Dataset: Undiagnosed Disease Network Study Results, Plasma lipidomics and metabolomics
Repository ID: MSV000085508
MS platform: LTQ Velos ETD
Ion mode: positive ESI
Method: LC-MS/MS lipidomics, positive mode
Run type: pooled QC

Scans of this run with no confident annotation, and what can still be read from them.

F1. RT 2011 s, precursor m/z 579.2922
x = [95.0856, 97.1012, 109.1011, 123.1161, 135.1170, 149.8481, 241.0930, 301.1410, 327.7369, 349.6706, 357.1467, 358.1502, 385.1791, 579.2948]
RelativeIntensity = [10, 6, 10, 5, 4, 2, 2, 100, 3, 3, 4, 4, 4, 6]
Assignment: Ion formula probably C32H44NaO8+. Confidence 0.59.
Peak formulas, by exact mass: m/z 579.2948 C32H44NaO8+ precursor | m/z 385.1791 C24H26NaO3+ | m/z 357.1467 C22H22NaO3+ | m/z 301.1410 C16H22NaO4+ | m/z 123.1161 C9H15+ | m/z 109.1011 C8H13+ | m/z 97.1012 C7H13+ | m/z 95.0856 C7H11+

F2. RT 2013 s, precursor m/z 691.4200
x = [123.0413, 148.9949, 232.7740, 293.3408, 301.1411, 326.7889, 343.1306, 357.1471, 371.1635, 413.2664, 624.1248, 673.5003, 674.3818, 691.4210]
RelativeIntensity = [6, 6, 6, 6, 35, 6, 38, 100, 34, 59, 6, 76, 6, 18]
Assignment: Ion formula probably C40H60NaO8+. This scan alone may not settle the call. Confidence 0.62.
Peak formulas, by exact mass: m/z 691.4210 C40H60NaO8+ precursor | m/z 413.2664 C24H38NaO4+ | m/z 357.1471 C22H22NaO3+ | m/z 343.1306 C21H20NaO3+ | m/z 301.1411 C16H22NaO4+ | m/z 123.0413 C5H8NaO2+

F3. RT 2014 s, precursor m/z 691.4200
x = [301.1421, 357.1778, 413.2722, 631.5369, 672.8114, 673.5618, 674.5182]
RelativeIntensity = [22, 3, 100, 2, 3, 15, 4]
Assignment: Ion formula probably C40H60NaO8+. This scan alone may not settle the call.

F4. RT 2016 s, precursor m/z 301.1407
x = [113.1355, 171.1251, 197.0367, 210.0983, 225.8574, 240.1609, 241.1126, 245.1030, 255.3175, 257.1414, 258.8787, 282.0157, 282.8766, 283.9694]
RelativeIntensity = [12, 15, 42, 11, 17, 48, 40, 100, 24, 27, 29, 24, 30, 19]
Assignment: Ion formula probably C16H22NaO4+. This scan alone may not settle the call. Much of the strong signal is not assigned to this ion.

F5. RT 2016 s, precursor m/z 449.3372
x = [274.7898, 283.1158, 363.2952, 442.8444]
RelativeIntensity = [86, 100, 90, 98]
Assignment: Ion formula probably C26H45N2O4+. This scan alone may not settle the call.

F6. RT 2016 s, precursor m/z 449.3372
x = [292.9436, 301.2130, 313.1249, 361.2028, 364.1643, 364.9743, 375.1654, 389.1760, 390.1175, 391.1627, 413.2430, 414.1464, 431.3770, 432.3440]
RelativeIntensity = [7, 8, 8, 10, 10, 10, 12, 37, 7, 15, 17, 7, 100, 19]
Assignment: Ion formula probably C26H45N2O4+. This scan alone may not settle the call. Much of the strong signal is not assigned to this ion.

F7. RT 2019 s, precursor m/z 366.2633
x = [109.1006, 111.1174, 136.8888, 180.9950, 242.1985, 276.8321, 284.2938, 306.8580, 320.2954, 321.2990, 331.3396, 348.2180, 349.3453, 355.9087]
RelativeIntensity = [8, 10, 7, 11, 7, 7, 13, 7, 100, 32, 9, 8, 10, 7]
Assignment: Ion formula probably C21H36NO4+. This scan alone may not settle the call.

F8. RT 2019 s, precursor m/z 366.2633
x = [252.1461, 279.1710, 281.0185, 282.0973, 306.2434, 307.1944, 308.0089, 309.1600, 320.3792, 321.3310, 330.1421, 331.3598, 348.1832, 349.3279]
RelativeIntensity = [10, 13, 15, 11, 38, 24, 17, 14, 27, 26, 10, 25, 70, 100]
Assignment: Ion formula probably C21H36NO4+. Much of the strong signal is not assigned to this ion.
